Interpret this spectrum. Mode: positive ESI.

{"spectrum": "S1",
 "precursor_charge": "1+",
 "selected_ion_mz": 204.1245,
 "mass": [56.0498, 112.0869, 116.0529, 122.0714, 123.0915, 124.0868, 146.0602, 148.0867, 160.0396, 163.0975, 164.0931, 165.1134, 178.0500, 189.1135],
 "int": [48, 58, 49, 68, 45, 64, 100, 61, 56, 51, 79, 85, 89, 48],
 "ann": ["C3H6N+ (C7H8N4 lost)", "C5H10N3+ (C5H4N2 lost)", "", "C6H8N3+ (C4H6N2 lost)", "C7H11N2+ (C3H3N3 lost)", "C6H10N3+ (C4H4N2 lost)", "", "C8H10N3+ (C2H4N2 lost)", "", "C8H11N4+ (C2H3N lost)", "C7H10N5+ (C3H4 lost)", "C8H13N4+ (C2HN lost)", "", ""]}
Call: Composition C10H14N5+; not identified further. A better scan would help confirm this. Eluted at 272 s.

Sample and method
Species: Mus musculus
MS platform: Q Exactive
Preparation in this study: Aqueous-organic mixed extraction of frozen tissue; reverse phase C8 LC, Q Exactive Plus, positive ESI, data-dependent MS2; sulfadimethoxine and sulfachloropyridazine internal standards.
Time: 12 days post infection
Material: colon contents
Treatment: uninfected control
Method: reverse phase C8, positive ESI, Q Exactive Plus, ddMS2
Data set: Mice GIMap Large-Intestine Positive
